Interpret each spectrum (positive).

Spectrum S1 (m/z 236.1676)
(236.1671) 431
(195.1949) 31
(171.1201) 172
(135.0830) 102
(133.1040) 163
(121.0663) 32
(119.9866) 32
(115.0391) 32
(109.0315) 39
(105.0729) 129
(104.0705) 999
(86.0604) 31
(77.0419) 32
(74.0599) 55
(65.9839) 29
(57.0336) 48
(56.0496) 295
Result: Low-mass fragments fit 104.0705 C4H10NO2+, 74.0599 C3H8NO+. Candidate ion formulas, none certain: C11H26NO2S+ (76% of fragment height). If right, neutral C11H25NO2S, [M+H]+. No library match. RT 271 s.

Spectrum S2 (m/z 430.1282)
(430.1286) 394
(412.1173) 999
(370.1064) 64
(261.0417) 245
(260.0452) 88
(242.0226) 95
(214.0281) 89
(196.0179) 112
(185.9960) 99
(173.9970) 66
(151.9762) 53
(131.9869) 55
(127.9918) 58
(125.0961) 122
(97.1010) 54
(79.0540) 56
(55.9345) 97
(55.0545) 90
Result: Mass differences fit H2O to 412.1173. Low-mass fragments fit 125.0961 C8H13O+, 97.1010 C7H13+, 79.0540 C6H7+, 55.0545 C4H7+. Candidate ion formulas, none certain: C17H24N3O8S+ (91% of fragment height). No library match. RT 272 s.

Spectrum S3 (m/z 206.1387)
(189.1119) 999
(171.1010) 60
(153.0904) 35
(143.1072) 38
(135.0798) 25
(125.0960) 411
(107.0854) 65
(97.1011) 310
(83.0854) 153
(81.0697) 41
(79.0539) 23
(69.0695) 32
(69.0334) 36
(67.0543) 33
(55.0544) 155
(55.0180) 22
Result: Mass differences fit NH3 to 189.1119. [M+NH4]+ of C9H16O4, probably Azelaic acid, O=C(O)CCCCCCCC(=O)O. Class: Fatty Acyls. RT 272 s.
Ranked candidates for C9H16O4 [M+NH4]+: Azelaic acid, O=C(O)CCCCCCCC(=O)O (0.87) | something else (0.13)

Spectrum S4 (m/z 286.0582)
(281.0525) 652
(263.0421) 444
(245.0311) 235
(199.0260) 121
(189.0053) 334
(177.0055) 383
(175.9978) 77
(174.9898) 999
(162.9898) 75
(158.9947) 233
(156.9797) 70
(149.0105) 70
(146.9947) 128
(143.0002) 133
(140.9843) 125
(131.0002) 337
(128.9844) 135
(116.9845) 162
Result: Likely nickel adduct ion: NiC11H18NO4+. RT 272 s.

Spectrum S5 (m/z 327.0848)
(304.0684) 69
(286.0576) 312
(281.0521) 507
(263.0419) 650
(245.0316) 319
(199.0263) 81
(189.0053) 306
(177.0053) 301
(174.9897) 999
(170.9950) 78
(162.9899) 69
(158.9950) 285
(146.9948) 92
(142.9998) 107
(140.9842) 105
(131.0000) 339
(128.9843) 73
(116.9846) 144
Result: Likely nickel adduct ion: NiC13H21N2O4+. RT 273 s.

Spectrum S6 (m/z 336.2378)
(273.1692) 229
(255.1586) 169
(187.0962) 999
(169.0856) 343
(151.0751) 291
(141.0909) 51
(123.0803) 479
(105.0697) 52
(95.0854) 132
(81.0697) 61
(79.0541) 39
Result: Likely formula C16H30O6 ([M+NH4]+, ion C16H34NO6+). RT 273 s.

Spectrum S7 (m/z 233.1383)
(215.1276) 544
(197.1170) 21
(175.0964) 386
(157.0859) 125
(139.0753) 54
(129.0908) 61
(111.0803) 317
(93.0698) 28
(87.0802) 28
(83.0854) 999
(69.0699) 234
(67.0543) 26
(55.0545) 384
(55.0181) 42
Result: Mass differences fit H2O to 215.1276. Tentatively 8-(3-hydroxypropoxy)-8-oxooctanoic acid, O=C(O)CCCCCCC(=O)OCCCO or a related isomer (C11H20O5, [M+H]+). RT 274 s.
Ranked candidates for C11H20O5 [M+H]+: 8-(3-hydroxypropoxy)-8-oxooctanoic acid, O=C(O)CCCCCCC(=O)OCCCO (0.38) | CC(O)COC(=O)CCCCCCC(=O)O (in silico) (0.04) | something else (0.58)

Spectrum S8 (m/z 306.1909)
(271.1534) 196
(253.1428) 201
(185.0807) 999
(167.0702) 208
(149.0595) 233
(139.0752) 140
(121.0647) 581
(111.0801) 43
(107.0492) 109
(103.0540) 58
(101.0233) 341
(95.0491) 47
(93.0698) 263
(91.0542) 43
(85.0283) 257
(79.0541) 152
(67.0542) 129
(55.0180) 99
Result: Mass differences fit H2O + NH3 to 271.1534. Likely formula C14H24O6 ([M+NH4]+, ion C14H28NO6+). RT 274 s.

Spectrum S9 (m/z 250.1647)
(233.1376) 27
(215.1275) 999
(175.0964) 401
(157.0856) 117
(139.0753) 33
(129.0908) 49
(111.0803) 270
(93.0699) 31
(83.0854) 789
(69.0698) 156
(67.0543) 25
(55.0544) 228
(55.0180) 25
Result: Mass differences fit H2O + NH3 to 215.1275. Tentatively 8-(3-hydroxypropoxy)-8-oxooctanoic acid, O=C(O)CCCCCCC(=O)OCCCO (C11H20O5, [M+NH4]+). RT 275 s.
Ranked candidates for C11H20O5 [M+NH4]+: 8-(3-hydroxypropoxy)-8-oxooctanoic acid, O=C(O)CCCCCCC(=O)OCCCO (0.53) | CC(O)COC(=O)CCCCCCC(=O)O (in silico) (0.07) | something else (0.40)

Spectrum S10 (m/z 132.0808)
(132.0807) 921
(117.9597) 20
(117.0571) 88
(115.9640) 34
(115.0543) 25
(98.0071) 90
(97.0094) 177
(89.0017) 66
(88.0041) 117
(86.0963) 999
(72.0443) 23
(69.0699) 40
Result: Ion formula probably C9H10N+. May be an in-source fragment. Some main peaks are unassigned, so the spectrum may be mixed. RT 275 s.

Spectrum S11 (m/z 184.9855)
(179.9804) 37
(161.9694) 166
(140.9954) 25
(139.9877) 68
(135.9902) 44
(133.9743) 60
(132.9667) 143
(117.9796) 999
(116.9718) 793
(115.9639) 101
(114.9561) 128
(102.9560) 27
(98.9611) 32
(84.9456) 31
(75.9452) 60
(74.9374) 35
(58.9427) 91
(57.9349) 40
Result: Reads as inorganic or metal-containing ion. RT 276 s.

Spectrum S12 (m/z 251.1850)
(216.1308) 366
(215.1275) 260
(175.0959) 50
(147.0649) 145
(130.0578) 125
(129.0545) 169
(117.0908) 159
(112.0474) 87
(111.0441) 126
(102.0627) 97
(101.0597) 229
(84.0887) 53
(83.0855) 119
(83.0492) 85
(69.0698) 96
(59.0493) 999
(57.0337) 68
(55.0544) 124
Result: Tentatively Tetrapropylene glycol, CC(O)COC(C)COC(C)COC(C)CO (C12H26O5, [M+H]+). Class: Organooxygen compounds. RT 276 s.
Ranked candidates for C12H26O5 [M+H]+: Tetrapropylene glycol, CC(O)COC(C)COC(C)COC(C)CO (0.57) | 3-[3-[3-(3-hydroxypropoxy)propoxy]propoxy]propan-1-ol, OCCCOCCCOCCCOCCCO (0.07) | CC(O)COCC(C)OC(C)COCC(C)O (0.06) | something else (0.30)

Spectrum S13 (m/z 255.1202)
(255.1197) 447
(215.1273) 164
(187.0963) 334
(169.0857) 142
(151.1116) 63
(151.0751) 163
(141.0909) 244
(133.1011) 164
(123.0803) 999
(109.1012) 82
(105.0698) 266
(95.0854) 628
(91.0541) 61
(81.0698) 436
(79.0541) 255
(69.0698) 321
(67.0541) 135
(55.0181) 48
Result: Tentatively 8-(3-hydroxypropoxy)-8-oxooctanoic acid, O=C(O)CCCCCCC(=O)OCCCO or a related isomer (C11H20O5, [M+Na]+). Another ion of the same compound would help confirm this. RT 279 s.

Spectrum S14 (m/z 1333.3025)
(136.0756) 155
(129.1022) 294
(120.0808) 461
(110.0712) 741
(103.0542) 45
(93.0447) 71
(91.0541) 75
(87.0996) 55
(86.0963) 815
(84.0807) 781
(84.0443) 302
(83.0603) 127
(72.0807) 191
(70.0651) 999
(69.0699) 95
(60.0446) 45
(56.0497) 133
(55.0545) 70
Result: Low-mass fragments fit 110.0712 C5H8N3+, 86.0963 C5H12N+, 84.0807 C5H10N+, 84.0443 C4H6NO+, 70.0651 C4H8N+. No confident formula. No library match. RT 280 s.

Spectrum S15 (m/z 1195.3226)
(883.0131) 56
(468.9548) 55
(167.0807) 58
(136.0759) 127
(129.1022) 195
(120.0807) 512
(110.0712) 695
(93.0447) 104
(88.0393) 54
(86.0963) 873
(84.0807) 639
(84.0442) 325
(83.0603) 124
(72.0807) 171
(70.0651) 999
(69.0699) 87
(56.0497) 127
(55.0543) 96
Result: Low-mass fragments fit 110.0712 C5H8N3+, 86.0963 C5H12N+, 84.0807 C5H10N+, 84.0442 C4H6NO+, 70.0651 C4H8N+. No confident formula. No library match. RT 282 s.

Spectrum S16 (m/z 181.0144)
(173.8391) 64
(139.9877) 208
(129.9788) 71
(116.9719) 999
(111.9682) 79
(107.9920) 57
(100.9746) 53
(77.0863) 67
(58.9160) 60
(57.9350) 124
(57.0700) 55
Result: Reads as inorganic or metal-containing ion. RT 282 s.

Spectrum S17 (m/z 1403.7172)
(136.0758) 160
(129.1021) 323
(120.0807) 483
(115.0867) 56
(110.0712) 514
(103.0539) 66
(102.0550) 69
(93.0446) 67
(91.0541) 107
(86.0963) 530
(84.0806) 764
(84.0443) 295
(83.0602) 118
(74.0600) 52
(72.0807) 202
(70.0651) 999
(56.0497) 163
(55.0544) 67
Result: Low-mass fragments fit 110.0712 C5H8N3+, 86.0963 C5H12N+, 84.0806 C5H10N+, 84.0443 C4H6NO+, 70.0651 C4H8N+. No confident formula. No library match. RT 283 s.

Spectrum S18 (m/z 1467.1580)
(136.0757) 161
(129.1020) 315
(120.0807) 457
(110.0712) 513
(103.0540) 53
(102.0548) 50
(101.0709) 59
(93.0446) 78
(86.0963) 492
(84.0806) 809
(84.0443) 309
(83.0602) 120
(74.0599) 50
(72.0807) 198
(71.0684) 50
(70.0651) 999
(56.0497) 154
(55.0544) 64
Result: Low-mass fragments fit 110.0712 C5H8N3+, 86.0963 C5H12N+, 84.0806 C5H10N+, 84.0443 C4H6NO+, 70.0651 C4H8N+. No confident formula. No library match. RT 283 s.

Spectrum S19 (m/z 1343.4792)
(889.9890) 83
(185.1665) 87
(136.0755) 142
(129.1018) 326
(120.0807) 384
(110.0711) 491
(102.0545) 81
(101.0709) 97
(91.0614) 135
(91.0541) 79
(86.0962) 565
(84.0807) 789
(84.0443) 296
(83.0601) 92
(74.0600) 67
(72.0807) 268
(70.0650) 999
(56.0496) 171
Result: Low-mass fragments fit 110.0711 C5H8N3+, 86.0962 C5H12N+, 84.0807 C5H10N+, 84.0443 C4H6NO+, 70.0650 C4H8N+. No confident formula. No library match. RT 283 s.

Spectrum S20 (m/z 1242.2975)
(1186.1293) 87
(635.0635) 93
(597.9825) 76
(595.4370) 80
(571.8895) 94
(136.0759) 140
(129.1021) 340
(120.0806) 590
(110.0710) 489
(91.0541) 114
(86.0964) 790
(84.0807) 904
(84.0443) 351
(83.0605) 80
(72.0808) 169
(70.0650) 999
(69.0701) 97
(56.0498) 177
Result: Low-mass fragments fit 110.0710 C5H8N3+, 86.0964 C5H12N+, 84.0807 C5H10N+, 84.0443 C4H6NO+, 70.0650 C4H8N+. No confident formula. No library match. RT 283 s.

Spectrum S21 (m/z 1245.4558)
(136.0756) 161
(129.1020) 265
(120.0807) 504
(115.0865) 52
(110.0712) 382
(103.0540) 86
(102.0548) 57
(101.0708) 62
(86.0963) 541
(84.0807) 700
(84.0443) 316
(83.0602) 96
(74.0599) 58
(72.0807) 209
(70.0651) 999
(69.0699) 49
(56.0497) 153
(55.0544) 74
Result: Low-mass fragments fit 110.0712 C5H8N3+, 86.0963 C5H12N+, 84.0807 C5H10N+, 84.0443 C4H6NO+, 70.0651 C4H8N+. No confident formula. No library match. RT 283 s.

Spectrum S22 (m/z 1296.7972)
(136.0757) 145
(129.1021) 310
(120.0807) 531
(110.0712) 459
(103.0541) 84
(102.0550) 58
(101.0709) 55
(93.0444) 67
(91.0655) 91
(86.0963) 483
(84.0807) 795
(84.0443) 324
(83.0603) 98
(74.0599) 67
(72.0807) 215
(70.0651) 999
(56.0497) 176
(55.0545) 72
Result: Low-mass fragments fit 110.0712 C5H8N3+, 86.0963 C5H12N+, 84.0807 C5H10N+, 84.0443 C4H6NO+, 70.0651 C4H8N+. No confident formula. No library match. RT 284 s.

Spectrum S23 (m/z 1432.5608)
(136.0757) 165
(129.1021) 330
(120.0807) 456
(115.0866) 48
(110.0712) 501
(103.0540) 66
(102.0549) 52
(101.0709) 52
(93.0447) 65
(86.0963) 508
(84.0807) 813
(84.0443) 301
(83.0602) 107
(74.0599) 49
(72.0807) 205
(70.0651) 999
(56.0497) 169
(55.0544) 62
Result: Low-mass fragments fit 110.0712 C5H8N3+, 86.0963 C5H12N+, 84.0807 C5H10N+, 84.0443 C4H6NO+, 70.0651 C4H8N+. No confident formula. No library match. RT 284 s.

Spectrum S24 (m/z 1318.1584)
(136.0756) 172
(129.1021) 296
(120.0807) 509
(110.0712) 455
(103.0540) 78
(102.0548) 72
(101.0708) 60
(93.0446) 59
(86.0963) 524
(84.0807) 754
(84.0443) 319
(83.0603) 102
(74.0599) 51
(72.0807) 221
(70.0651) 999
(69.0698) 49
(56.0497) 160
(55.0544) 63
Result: Low-mass fragments fit 110.0712 C5H8N3+, 86.0963 C5H12N+, 84.0807 C5H10N+, 84.0443 C4H6NO+, 70.0651 C4H8N+. No confident formula. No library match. RT 284 s.

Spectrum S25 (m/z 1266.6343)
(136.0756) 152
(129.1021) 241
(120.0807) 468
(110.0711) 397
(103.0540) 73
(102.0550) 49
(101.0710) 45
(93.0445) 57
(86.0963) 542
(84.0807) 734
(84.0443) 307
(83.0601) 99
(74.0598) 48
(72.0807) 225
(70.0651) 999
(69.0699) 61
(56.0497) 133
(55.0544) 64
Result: Low-mass fragments fit 110.0711 C5H8N3+, 86.0963 C5H12N+, 84.0807 C5H10N+, 84.0443 C4H6NO+, 70.0651 C4H8N+. No confident formula. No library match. RT 284 s.

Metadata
Species: Mus musculus
Acquired on: Q Exactive
This injection: material: blood serum; genotype: wild type; extract: 70% methanol
Data set: BAAT knockout mouse metabolome
Keywords: Mouse, bile acid, BAAT
